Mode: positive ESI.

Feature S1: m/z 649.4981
# >40%
649.5024 [precursor]
# 10-40%
299.2205 [C15H32NaO4+]; 495.4421; 517.4199; 647.4598
# <10%
155.0722 [C8H11O3+]; 211.2075 [C14H27O+]; 355.2821 [C19H40NaO4+]; 496.4456; 518.4280
Tentative composition C37H70NaO7+. tR 717 s.

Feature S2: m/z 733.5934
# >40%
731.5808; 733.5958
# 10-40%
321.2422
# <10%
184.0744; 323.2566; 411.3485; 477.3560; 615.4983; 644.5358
Tentative formulas, best first: C40H81N2O9+, score 0.10. tR 780 s.

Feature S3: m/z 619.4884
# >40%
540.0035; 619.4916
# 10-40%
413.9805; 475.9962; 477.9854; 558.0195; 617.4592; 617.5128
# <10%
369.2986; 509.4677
The ion is C36H68NaO6+. Much of the strong signal is not assigned to this ion. tR 762 s.

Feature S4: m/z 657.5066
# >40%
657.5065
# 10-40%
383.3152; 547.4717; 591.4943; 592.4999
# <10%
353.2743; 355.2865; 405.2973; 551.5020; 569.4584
Tentative composition C39H70NaO6+. The call may need more than this one scan. tR 752 s.

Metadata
Source given for the study: food metagenome
Acquired on: maXis
Study design: Untargeted metabolomics of food samples from an Amazonian community along an urbanization gradient, compared with foods from a New York setting. Foods were extracted in ethanol and profiled by LC-MS/MS; no intervention design.
Preparation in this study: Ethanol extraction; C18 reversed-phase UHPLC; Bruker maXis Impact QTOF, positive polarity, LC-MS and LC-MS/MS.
Extract: ethanol
Material: food
Method: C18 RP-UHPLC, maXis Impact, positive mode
Setting: New York food
Title: UrbanizationGradient Foods
Accession: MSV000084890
